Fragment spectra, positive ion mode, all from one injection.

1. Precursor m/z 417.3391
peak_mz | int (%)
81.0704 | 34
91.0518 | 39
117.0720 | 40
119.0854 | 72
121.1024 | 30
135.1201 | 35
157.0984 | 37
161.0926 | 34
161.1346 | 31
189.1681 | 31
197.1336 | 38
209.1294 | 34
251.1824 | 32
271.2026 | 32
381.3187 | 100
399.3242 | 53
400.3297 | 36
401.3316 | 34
Precursor loses 2 H2O to 381.3187. Small ions: 161.0926 C6H13N2O3+, 119.0854 C9H11+, 81.0704 C6H9+. No formula scored well. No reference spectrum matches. It comes off at 207 s.

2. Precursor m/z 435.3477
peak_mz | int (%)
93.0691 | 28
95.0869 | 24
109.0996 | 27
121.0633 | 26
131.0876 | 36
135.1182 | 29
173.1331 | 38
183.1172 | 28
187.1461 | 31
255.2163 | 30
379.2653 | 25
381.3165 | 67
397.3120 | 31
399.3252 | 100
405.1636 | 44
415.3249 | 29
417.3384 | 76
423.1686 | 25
Precursor loses H2O to 417.3384, 3 H2O to 381.3165. Small ions: 173.1331 C13H17+. No formula scored well. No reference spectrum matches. It comes off at 213 s.

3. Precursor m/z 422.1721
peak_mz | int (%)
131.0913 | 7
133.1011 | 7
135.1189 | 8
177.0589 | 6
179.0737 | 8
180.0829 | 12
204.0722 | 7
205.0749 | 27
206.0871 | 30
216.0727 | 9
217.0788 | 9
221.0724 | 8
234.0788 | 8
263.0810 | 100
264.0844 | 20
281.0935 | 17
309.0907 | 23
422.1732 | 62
C23H24N3O5+; most likely C23H23N3O5 as [M+H]+. No structure assigned. It comes off at 213 s.

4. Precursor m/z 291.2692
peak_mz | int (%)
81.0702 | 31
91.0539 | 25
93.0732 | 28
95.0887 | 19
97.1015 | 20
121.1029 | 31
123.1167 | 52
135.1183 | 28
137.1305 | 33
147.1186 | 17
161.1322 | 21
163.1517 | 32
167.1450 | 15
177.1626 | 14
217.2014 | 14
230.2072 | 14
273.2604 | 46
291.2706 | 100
Ion formula C20H35O+; adduct and structure open. It comes off at 217 s.

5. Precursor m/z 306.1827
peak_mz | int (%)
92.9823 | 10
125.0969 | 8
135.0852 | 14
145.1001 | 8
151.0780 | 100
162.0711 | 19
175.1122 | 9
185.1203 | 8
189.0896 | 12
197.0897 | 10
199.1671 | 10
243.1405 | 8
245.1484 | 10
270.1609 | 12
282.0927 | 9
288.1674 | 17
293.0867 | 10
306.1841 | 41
Best ion formula, uncertain: C16H24N3O3+. A better scan would help confirm this. Much of the strong signal is not assigned to this ion. It comes off at 217 s.

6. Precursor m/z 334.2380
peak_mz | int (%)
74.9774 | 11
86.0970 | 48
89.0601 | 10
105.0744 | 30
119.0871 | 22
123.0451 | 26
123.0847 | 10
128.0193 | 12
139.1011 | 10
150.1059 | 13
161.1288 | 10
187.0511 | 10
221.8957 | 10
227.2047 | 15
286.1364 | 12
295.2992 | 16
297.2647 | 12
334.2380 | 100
Ion formula C20H32NO3+; adduct and structure open. It comes off at 221 s.

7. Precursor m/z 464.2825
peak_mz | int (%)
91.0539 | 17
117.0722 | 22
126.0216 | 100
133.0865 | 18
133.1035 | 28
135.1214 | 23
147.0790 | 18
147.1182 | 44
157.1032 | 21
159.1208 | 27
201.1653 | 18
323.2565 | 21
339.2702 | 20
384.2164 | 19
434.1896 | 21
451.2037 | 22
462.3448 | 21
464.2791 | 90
Small ions: 133.0865 C6H13O3+, 91.0539 C7H7+. No formula scored well. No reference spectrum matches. It comes off at 230 s.

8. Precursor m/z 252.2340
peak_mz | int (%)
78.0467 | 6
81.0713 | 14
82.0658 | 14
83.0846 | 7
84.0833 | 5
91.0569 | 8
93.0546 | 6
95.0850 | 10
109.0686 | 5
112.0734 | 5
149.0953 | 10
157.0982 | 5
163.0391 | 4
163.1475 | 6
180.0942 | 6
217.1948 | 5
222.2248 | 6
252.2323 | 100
Precursor loses CH2O to 222.2248. Small ions: 82.0658 C5H8N+. No formula scored well. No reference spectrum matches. It comes off at 235 s.

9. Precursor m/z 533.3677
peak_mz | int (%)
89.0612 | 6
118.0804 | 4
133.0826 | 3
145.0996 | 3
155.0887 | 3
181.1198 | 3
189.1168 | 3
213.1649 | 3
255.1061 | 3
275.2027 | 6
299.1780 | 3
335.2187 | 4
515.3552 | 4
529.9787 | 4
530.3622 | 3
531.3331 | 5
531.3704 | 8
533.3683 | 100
Ion formula C26H54NaO9+; adduct and structure open. Another ion of the same compound would help confirm this. It comes off at 238 s.

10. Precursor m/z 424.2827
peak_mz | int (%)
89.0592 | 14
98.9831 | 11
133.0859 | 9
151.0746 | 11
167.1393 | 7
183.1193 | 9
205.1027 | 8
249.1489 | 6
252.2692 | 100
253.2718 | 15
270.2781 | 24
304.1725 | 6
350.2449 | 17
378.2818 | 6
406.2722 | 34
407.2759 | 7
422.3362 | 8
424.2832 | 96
Best ion formula, uncertain: C20H43NO6P+. It comes off at 244 s.
Fragment ions: 89.0592: C4H9O2+; 133.0859: C6H13O3+; 252.2692: C17H34N+; 406.2722: C20H41NO5P+ (loss of H2O); 424.2832: C20H43NO6P+ (precursor)

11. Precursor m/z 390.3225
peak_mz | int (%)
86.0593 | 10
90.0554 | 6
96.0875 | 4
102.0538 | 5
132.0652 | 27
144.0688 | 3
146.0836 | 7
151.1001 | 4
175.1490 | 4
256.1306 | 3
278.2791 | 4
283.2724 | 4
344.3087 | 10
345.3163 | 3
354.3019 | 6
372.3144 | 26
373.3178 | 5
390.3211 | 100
Precursor loses 2 H2O to 354.3019. Small ions: 90.0554 C3H8NO2+. No formula scored well. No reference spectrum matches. It comes off at 253 s.

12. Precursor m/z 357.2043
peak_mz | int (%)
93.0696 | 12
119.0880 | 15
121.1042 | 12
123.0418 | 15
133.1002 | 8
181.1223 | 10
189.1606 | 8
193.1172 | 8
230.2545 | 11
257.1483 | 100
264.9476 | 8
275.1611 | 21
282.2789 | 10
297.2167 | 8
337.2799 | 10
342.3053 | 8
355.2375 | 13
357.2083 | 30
Best ion formula, uncertain: C20H30NaO4+. Much of the strong signal is not assigned to this ion. It comes off at 263 s.

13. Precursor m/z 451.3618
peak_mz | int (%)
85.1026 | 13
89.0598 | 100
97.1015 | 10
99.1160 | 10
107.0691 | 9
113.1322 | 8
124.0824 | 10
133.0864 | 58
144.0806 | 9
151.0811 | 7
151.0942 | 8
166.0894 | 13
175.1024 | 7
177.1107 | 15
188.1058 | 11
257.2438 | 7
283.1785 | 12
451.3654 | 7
Best ion formula, uncertain: C24H51O7+. A better scan would help confirm this. It comes off at 285 s.
Fragment ions: 97.1015: C7H13+; 113.1322: C8H17+; 451.3654: C24H51O7+ (precursor)
Chance of each structure for C24H50O7 [M+H]+: Hexaethylene glycol monododecyl ether, CCCCCCCCCCCCOCCOCCOCCOCCOCCOCCO (24%); CCCCCCCCCCCCC(O)COCCOCCOCCOCCOCCO (3%); not listed (73%)

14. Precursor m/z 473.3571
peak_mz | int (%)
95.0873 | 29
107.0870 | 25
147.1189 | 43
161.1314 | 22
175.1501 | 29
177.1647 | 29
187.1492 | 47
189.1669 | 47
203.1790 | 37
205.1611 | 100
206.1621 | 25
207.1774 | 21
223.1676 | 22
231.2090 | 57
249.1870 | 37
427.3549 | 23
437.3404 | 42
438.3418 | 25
No formula scored well. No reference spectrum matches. It comes off at 287 s.

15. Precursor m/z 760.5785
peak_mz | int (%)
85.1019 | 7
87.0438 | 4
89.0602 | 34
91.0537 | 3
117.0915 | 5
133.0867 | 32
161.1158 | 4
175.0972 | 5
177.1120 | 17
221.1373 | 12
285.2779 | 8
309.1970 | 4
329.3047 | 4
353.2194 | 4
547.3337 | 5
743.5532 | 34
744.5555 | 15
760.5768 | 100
[M+NH4]+ of C38H78O13; a weak lead is CCCCCCCCCCCCCCOCCOCCOCCOCCOCCOCCOCCOCCOCCOCCOCCOCCO or something close to it. It comes off at 308 s.
Fragment ions: 85.1019: C6H13+; 87.0438: C4H7O2+; 89.0602: C4H9O2+; 91.0537: C7H7+; 117.0915: C6H13O2+; 133.0867: C6H13O3+; 175.0972: C8H15O4+; 177.1120: C8H17O4+; 329.3047: C20H41O3+; 353.2194: C16H33O8+; 547.3337: C24H51O13+; 743.5532: C38H79O13+ (loss of NH3); 760.5768: C38H82NO13+ (precursor)
Chance of each structure for C38H78O13 [M+NH4]+: CCCCCCCCCCCCCCOCCOCCOCCOCCOCCOCCOCCOCCOCCOCCOCCOCCO (22%); not listed (78%)

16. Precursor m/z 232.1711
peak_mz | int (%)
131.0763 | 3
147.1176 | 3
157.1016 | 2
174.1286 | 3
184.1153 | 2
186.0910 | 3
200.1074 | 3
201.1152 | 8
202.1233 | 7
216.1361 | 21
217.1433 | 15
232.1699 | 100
Ion formula C15H22NO+; adduct and structure open. A better scan would help confirm this. It comes off at 313 s.

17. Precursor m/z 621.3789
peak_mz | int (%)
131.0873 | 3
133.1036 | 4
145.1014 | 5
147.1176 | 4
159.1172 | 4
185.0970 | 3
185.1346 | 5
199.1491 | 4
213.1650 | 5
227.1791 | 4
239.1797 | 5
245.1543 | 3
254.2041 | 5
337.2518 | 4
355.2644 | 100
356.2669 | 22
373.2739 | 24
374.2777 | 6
Best ion formula, uncertain: C38H53O7+. It comes off at 317 s.
Fragment ions: 145.1014: C11H13+; 147.1176: C11H15+; 159.1172: C12H15+; 199.1491: C15H19+; 213.1650: C16H21+; 239.1797: C18H23+; 355.2644: C24H35O2+; 373.2739: C24H37O3+
Chance of each structure for C38H52O7 [M+H]+: COc1ccc2cc(C(C)C(=O)OC3CCC4(C)C(C3)CC(O)C3C4CC(O)C4(C)C(C(C)CCC(=O)O)CCC34)ccc2c1 (in silico) (13%); not listed (87%)

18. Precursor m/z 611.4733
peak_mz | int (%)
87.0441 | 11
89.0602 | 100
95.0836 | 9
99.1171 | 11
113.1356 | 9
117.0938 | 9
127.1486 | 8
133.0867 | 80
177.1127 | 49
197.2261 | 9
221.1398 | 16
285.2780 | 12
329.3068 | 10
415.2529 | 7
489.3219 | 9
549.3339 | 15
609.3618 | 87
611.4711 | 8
[M+H]+ of C32H66O10; a weak lead is CCCCCCCCCCCCCCOCCOCCOCCOCCOCCOCCOCCOCCOCCO or something close to it. It comes off at 317 s.
Fragment ions: 87.0441: C4H7O2+; 89.0602: C4H9O2+; 99.1171: C7H15+; 127.1486: C9H19+; 133.0867: C6H13O3+; 177.1127: C8H17O4+; 197.2261: C14H29+; 221.1398: C10H21O5+; 329.3068: C20H41O3+; 611.4711: C32H67O10+ (precursor)
Chance of each structure for C32H66O10 [M+H]+: CCCCCCCCCCCCCCOCCOCCOCCOCCOCCOCCOCCOCCOCCO (40%); not listed (60%)

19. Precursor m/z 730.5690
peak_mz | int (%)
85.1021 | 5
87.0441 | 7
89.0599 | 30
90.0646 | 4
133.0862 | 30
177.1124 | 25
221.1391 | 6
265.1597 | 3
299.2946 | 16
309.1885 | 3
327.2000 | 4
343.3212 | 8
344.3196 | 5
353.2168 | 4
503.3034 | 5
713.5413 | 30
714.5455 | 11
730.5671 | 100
[M+NH4]+ of C37H76O12; a weak lead is CCCCCCCCCCCCCCCOCCOCCOCCOCCOCCOCCOCCOCCOCCOCCOCCO or something close to it. It comes off at 329 s.
Fragment ions: 85.1021: C6H13+; 87.0441: C4H7O2+; 89.0599: C4H9O2+; 133.0862: C6H13O3+; 177.1124: C8H17O4+; 221.1391: C10H21O5+; 265.1597: C19H21O+; 299.2946: C19H39O2+; 343.3212: C21H43O3+; 353.2168: C16H33O8+; 713.5413: C37H77O12+ (loss of NH3); 730.5671: C37H80NO12+ (precursor)
Chance of each structure for C37H76O12 [M+NH4]+: CCCCCCCCCCCCCCCOCCOCCOCCOCCOCCOCCOCCOCCOCCOCCOCCO (41%); not listed (59%)

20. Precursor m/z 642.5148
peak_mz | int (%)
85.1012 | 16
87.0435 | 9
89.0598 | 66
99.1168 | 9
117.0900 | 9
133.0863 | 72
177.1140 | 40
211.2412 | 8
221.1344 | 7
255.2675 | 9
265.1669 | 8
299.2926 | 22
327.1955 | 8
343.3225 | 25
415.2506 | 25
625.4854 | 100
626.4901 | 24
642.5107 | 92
Small ions: 133.0863 C6H13O3+, 99.1168 C7H15+, 89.0598 C4H9O2+, 85.1012 C6H13+. No formula scored well. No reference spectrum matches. It comes off at 336 s.

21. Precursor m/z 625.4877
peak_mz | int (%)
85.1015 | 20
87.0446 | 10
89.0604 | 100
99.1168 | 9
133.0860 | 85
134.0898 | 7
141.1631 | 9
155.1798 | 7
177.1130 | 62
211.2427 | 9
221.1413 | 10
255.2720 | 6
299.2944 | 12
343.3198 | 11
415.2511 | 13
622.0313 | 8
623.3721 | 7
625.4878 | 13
[M+H]+ of C33H68O10; a weak lead is CCCCCCCCCCCCCCCOCCOCCOCCOCCOCCOCCOCCOCCOCCO or something close to it. Likely class: Organooxygen compounds. It comes off at 336 s.
Fragment ions: 85.1015: C6H13+; 87.0446: C4H7O2+; 89.0604: C4H9O2+; 99.1168: C7H15+; 133.0860: C6H13O3+; 155.1798: C11H23+; 177.1130: C8H17O4+; 211.2427: C15H31+; 299.2944: C19H39O2+; 625.4878: C33H69O10+ (precursor)
Chance of each structure for C33H68O10 [M+H]+: CCCCCCCCCCCCCCCOCCOCCOCCOCCOCCOCCOCCOCCOCCO (37%); not listed (63%)

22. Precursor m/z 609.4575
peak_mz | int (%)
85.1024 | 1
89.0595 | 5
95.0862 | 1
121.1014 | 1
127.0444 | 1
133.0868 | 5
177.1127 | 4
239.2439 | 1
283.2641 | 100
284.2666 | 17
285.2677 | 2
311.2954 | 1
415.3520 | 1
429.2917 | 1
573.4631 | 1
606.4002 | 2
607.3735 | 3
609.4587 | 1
[M+H]+ of C32H64O10; probably CCCCCCCCCCCCCCCC(=O)OCCOCCOCCOCCOCCOCCOCCOCCO or a near isomer. Likely class: Fatty Acyls. It comes off at 343 s.
Fragment ions: 89.0595: C4H9O2+; 133.0868: C6H13O3+; 283.2641: C18H35O2+; 609.4587: C32H65O10+ (precursor)
Chance of each structure for C32H64O10 [M+H]+: CCCCCCCCCCCCCCCC(=O)OCCOCCOCCOCCOCCOCCOCCOCCO (73%); not listed (27%)

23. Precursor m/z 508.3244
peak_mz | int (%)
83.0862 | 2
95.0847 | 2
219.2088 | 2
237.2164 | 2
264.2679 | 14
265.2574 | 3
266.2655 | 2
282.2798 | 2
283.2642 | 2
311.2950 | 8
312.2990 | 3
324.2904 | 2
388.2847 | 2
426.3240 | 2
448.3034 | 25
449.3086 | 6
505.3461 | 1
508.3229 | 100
Precursor loses C2H4O2 to 448.3034. Small ions: 83.0862 C6H11+. Candidate ion formulas, none certain: C26H47NNaO7+ 0.10. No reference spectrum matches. It comes off at 353 s.

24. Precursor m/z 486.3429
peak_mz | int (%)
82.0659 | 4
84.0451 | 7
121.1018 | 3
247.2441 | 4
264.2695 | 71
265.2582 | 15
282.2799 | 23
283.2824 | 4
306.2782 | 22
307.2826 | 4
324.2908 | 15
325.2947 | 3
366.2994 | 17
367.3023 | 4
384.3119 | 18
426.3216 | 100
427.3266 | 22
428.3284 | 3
[M+H]+ of C26H47NO7; a weak lead is [(2S,3S,4R)-2-acetamido-3,4-diacetyloxyoctadecyl] acetate, CCCCCCCCCCCCCCC(OC(C)=O)C(OC(C)=O)C(COC(C)=O)NC(C)=O or something close to it. It comes off at 355 s.
Fragment ions: 82.0659: C5H8N+; 84.0451: C4H6NO+; 264.2695: C18H34N+; 282.2799: C18H36NO+; 324.2908: C20H38NO2+; 384.3119: C22H42NO4+; 426.3216: C24H44NO5+ (loss of C2H4O2)
Chance of each structure for C26H47NO7 [M+H]+: [(2S,3S,4R)-2-acetamido-3,4-diacetyloxyoctadecyl] acetate, CCCCCCCCCCCCCCC(OC(C)=O)C(OC(C)=O)C(COC(C)=O)NC(C)=O (59%); CC(=O)NC(COC(C)=O)C(OC(C)=O)C(CCCCCCCCCCCC(C)C)OC(C)=O (in silico) (5%); not listed (36%)

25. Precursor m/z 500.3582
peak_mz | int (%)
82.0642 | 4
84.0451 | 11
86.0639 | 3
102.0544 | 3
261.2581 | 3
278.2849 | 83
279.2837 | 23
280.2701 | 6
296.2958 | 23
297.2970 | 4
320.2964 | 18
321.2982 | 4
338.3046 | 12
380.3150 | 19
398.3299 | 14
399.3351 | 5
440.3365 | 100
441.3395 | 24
Precursor loses C2H4O2 to 440.3365, C6H10O5 to 338.3046, C6H12O6 to 320.2964. Small ions: 84.0451 C4H6NO+. No formula scored well. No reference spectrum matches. It comes off at 375 s.

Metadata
Source: Homo sapiens
Acquired on: maXis
Material: feces (swab extract)
Extract: 90% ethanol
Study: AMG 500 09202016
